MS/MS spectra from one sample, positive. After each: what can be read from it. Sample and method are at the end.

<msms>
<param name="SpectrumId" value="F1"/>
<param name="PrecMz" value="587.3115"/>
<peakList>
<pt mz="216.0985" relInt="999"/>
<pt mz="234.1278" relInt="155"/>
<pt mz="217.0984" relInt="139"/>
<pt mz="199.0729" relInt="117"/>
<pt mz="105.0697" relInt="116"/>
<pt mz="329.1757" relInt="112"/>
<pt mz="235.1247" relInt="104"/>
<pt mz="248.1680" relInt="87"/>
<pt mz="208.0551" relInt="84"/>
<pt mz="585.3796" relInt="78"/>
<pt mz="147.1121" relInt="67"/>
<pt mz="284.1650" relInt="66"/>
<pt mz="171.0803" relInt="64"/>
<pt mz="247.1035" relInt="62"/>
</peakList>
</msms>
Low-mass fragments fit 147.1121 C6H15N2O2+, 105.0697 C8H9+. Eluted at 2.9 min.

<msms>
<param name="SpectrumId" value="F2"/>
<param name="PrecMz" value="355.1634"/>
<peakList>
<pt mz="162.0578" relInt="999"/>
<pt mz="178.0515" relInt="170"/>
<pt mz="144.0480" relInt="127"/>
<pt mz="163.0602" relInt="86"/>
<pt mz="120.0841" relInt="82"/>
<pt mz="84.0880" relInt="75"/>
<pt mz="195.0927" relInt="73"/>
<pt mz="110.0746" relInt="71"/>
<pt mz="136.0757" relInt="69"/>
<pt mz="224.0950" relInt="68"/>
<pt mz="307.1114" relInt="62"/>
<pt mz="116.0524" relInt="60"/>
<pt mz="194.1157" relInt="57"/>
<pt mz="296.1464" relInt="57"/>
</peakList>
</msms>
C20H23N2O4+; most likely C20H22N2O4 as [M+H]+. No structure assigned. Much of the strong signal is not assigned to this ion. Eluted at 3.2 min.

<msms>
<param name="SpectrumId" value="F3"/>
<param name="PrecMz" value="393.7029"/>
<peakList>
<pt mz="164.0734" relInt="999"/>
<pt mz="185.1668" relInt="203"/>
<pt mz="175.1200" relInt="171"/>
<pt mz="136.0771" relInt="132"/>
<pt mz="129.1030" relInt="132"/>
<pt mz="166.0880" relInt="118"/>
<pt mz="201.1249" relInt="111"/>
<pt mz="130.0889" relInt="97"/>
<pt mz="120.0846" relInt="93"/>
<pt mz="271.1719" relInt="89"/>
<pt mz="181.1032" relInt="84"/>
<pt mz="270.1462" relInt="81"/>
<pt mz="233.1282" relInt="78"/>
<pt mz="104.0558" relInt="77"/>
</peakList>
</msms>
Low-mass fragments fit 136.0771 C8H10NO+, 129.1030 C6H13N2O+. Eluted at 3.3 min.

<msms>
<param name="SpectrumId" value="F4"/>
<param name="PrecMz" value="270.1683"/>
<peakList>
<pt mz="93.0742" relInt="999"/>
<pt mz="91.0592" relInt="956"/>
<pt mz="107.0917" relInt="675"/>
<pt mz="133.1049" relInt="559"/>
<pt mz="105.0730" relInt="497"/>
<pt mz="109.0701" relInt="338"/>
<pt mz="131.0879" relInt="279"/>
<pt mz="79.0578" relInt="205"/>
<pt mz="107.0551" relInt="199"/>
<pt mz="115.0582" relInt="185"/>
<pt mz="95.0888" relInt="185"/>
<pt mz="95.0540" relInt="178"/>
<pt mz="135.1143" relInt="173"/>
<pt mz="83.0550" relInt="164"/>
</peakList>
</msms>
Tentative composition C14H24NO4+. Much of the strong signal is not assigned to this ion. Eluted at 3.9 min.

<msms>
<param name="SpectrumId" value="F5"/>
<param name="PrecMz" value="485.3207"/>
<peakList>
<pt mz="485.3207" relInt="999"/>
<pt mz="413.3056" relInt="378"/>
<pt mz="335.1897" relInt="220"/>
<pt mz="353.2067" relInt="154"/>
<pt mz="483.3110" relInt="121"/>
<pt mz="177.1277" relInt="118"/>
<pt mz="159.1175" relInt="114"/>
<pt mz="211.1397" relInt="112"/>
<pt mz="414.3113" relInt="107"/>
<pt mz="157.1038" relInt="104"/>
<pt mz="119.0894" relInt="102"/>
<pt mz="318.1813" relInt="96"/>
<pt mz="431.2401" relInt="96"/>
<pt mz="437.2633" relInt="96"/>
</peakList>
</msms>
Low-mass fragments fit 159.1175 C12H15+. Eluted at 5.5 min.

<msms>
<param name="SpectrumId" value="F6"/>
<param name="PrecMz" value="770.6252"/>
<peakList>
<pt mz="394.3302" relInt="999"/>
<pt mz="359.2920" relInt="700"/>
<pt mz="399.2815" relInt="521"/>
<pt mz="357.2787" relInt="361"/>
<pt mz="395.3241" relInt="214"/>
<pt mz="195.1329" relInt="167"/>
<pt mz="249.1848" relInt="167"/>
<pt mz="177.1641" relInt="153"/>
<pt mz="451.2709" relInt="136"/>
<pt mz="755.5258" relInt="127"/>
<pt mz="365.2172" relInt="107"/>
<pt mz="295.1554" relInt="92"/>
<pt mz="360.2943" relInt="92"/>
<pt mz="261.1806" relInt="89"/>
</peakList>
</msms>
Tentative composition C48H84NO6+. This ion alone may not settle the call. Eluted at 7.2 min.

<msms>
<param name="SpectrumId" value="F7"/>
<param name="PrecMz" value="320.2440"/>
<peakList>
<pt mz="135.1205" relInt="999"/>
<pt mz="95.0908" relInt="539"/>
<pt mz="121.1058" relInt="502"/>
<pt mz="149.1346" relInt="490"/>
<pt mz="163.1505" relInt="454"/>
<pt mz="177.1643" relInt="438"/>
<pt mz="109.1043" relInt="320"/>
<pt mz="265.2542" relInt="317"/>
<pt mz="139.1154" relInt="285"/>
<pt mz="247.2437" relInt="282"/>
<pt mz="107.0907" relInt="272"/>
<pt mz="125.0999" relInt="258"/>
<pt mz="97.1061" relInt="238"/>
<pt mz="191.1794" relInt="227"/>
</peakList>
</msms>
Unassigned. Eluted at 7.4 min.

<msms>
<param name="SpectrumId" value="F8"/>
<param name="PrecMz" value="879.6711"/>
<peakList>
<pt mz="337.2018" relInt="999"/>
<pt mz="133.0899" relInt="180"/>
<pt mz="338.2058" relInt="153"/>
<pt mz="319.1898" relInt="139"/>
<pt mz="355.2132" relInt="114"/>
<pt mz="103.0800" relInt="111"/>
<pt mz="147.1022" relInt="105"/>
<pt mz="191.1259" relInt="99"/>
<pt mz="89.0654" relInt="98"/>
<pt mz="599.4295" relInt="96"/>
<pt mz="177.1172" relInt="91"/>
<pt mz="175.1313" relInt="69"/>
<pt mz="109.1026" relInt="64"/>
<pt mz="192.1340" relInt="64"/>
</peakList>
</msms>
Low-mass fragments fit 109.1026 C8H13+. Eluted at 8.4 min.

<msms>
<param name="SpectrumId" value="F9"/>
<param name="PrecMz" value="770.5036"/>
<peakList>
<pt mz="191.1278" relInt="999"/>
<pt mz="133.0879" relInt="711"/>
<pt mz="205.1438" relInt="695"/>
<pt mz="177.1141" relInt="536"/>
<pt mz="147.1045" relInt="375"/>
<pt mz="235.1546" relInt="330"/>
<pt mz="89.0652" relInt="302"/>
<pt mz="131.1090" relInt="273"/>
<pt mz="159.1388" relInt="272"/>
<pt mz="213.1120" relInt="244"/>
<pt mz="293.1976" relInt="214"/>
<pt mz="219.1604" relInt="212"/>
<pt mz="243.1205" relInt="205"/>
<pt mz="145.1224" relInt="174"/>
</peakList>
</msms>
Low-mass fragments fit 159.1388 C9H19O2+. Eluted at 9.2 min.

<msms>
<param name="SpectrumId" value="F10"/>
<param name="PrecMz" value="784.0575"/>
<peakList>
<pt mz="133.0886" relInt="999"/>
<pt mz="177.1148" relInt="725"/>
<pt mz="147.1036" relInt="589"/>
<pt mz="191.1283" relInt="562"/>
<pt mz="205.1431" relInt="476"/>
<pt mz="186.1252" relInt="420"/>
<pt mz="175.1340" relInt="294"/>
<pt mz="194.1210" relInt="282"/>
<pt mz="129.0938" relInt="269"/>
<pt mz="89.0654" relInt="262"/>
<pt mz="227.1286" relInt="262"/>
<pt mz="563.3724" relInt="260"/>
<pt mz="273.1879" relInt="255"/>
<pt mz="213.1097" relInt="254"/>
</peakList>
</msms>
Unassigned. Eluted at 9.8 min.

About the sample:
Sample origin: Mus musculus
MS platform: maXis 4G
Preparation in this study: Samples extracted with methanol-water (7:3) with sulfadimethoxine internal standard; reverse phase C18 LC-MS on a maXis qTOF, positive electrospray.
Sample: time: time point 2; extract: methanol-water (7:3); material: feces; treatment: taurocholic acid gavage
Data set: Bile acids gavage experiment
Keywords: bile acids, mice
Accession: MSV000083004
